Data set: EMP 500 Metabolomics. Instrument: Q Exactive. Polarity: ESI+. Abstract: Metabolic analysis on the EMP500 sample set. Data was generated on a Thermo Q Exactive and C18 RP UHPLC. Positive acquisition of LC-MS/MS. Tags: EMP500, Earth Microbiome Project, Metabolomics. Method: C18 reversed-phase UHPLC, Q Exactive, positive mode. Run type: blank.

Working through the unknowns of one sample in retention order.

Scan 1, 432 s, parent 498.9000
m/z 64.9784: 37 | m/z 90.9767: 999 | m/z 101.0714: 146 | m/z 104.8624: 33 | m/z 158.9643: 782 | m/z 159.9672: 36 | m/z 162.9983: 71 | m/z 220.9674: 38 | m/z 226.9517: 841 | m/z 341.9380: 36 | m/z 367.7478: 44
Reads as salt cluster ion (C7H3O10F6Na6+).

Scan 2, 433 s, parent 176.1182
m/z 66.0296: 10 | m/z 87.0439: 61 | m/z 94.0650: 21 [C6H8N+ loss of C4H6N2] | m/z 95.0605: 12 [C5H7N2+ loss of C5H7N] | m/z 96.0677: 14 | m/z 107.9668: 52 | m/z 134.0711: 28 [C7H8N3+ loss of C3H6] | m/z 135.0556: 13 | m/z 135.0919: 88 [C8H11N2+ loss of C2H3N] | m/z 136.0870: 23 [C7H10N3+ loss of C3H4] | m/z 136.0992: 23 [C8H12N2+•] | m/z 148.0869: 16 [C8H10N3+ loss of C2H4] | m/z 158.0713: 51 | m/z 159.0920: 42 [C10H11N2+ loss of NH3] | m/z 161.0951: 19 [C9H11N3+•] | m/z 176.1183: 999 [precursor]
Tentative composition C10H14N3+.

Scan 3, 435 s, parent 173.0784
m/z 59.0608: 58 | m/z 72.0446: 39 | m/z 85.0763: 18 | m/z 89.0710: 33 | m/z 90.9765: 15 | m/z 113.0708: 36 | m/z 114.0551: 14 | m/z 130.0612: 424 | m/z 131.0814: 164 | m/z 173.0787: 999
Fragments with one fitting formula: 131.0814 C5H11N2O2+, 113.0708 C5H9N2O+.
